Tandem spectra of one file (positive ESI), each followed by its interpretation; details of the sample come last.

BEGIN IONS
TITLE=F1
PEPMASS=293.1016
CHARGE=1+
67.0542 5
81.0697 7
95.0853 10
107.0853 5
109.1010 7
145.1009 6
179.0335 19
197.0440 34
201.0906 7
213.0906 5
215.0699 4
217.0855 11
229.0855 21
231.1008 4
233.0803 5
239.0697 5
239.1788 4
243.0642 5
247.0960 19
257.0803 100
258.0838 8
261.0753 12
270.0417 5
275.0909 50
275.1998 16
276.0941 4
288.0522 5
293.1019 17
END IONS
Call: [M+H]+ of C15H16O6; probably Altenuene, COc1cc(O)c2c(c1)C1=CC(O)C(O)CC1(C)OC2=O or a near isomer. It comes off at 4.4 min.
Ranked candidates for C15H16O6 [M+H]+: 48% Altenuene, COc1cc(O)c2c(c1)C1=CC(O)C(O)CC1(C)OC2=O; 52% other
Assigned peaks: 293.1019 C15H17O6+ precursor; 275.0909 C15H15O5+; 261.0753 C14H13O5+; 257.0803 C15H13O4+; 247.0960 C14H15O4+; 243.0642 C14H11O4+; 239.0697 C15H11O3+; 233.0803 C13H13O4+; 231.1008 C14H15O3+; 229.0855 C14H13O3+; 217.0855 C13H13O3+; 213.0906 C14H13O2+; 201.0906 C13H13O2+; 197.0440 C9H9O5+; 179.0335 C9H7O4+; 145.1009 C11H13+; 109.1010 C8H13+; 107.0853 C8H11+; 95.0853 C7H11+; 81.0697 C6H9+; 67.0542 C5H7+

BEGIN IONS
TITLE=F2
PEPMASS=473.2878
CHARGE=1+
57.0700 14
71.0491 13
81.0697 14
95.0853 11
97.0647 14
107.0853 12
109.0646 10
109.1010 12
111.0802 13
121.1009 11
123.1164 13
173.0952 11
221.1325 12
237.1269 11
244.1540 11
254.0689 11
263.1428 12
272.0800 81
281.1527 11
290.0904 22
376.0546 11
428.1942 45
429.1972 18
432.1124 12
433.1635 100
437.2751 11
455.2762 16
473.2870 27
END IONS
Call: Composition C28H41O6+; not identified further. A better scan would help confirm this. It comes off at 4.4 min.

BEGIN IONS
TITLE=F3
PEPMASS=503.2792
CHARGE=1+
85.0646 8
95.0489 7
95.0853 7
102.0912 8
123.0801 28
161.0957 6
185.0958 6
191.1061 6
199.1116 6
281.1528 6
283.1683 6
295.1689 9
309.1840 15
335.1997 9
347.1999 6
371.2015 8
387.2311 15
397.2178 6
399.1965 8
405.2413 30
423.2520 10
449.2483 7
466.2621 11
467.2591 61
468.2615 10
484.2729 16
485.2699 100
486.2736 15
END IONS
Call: Neutral losses: H2O to 485.2699, 2 H2O to 467.2591. By mass alone: 123.0801 C8H11O+, 102.0912 C5H12NO+, 95.0853 C7H11+, 95.0489 C6H7O+, 85.0646 C5H9O+. It comes off at 4.4 min.

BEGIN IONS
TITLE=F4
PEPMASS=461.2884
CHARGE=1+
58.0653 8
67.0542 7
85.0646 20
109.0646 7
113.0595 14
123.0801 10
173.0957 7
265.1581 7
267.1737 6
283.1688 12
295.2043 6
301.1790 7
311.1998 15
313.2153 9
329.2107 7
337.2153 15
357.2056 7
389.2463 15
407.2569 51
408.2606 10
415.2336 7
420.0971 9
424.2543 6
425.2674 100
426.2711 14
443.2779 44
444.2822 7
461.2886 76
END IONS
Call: Likely formula C27H40O6 ([M+H]+, ion C27H41O6+). Likely class: Steroids and steroid derivatives. It comes off at 4.4 min.
Assigned peaks: 461.2886 C27H41O6+ precursor; 443.2779 C27H39O5+; 425.2674 C27H37O4+; 407.2569 C27H35O3+; 389.2463 C27H33O2+; 357.2056 C22H29O4+; 329.2107 C21H29O3+; 313.2153 C21H29O2+; 311.1998 C21H27O2+; 301.1790 C19H25O3+; 295.2043 C21H27O+; 283.1688 C19H23O2+; 267.1737 C19H23O+; 173.0957 C12H13O+; 123.0801 C8H11O+; 113.0595 C6H9O2+; 109.0646 C7H9O+; 85.0646 C5H9O+; 67.0542 C5H7+

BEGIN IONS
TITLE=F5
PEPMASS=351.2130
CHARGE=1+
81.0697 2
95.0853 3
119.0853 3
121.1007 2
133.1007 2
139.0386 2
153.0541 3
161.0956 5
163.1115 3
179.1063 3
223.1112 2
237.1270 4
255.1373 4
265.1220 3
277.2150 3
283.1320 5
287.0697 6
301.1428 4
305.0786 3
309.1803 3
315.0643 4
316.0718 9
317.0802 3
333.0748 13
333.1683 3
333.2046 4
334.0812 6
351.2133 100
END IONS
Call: Tentative composition C18H32NaO5+. A better scan would help confirm this. It comes off at 4.3 min.

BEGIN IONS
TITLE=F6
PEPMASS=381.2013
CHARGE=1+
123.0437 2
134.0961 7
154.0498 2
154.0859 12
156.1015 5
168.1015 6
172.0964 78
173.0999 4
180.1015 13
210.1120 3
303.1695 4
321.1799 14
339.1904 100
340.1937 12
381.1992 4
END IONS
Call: Tentative composition C19H29N2O6+. A better scan would help confirm this. It comes off at 4.4 min.
Assigned peaks: 381.1992 C19H29N2O6+ precursor; 339.1904 C17H27N2O5+; 321.1799 C17H25N2O4+; 303.1695 C17H23N2O3+; 180.1015 C10H14NO2+; 172.0964 C8H14NO3+; 168.1015 C9H14NO2+; 156.1015 C8H14NO2+; 154.0859 C8H12NO2+; 134.0961 C9H12N+

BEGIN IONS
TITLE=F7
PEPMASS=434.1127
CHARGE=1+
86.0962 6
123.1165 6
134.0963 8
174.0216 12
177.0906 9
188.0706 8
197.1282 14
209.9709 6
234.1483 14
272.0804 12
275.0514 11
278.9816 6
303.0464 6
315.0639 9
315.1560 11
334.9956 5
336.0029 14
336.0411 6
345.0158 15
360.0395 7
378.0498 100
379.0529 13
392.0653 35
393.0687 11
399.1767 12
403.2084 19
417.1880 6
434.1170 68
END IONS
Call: Neutral losses: C3H6 to 392.0653, C4H8 to 378.0498. By mass alone: 134.0963 C9H12N+, 123.1165 C9H15+, 86.0962 C5H12N+. It comes off at 4.3 min.

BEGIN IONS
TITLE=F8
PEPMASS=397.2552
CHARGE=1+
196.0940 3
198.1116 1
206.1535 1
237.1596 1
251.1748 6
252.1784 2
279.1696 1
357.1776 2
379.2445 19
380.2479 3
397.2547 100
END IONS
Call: Likely formula C20H38O6 ([M+Na]+, ion C20H38NaO6+). Likely class: Prenol lipids. It comes off at 4.4 min.
Assigned peaks: 397.2547 C20H38NaO6+ precursor; 379.2445 C20H36NaO5+

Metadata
Species: Alternaria
MS platform: Q Exactive
Preparation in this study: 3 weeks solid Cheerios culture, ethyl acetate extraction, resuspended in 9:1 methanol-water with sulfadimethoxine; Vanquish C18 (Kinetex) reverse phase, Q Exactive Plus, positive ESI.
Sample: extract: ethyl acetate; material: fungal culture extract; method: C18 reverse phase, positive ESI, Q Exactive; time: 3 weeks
Title: Chemical and Genetic Fungal Diversity
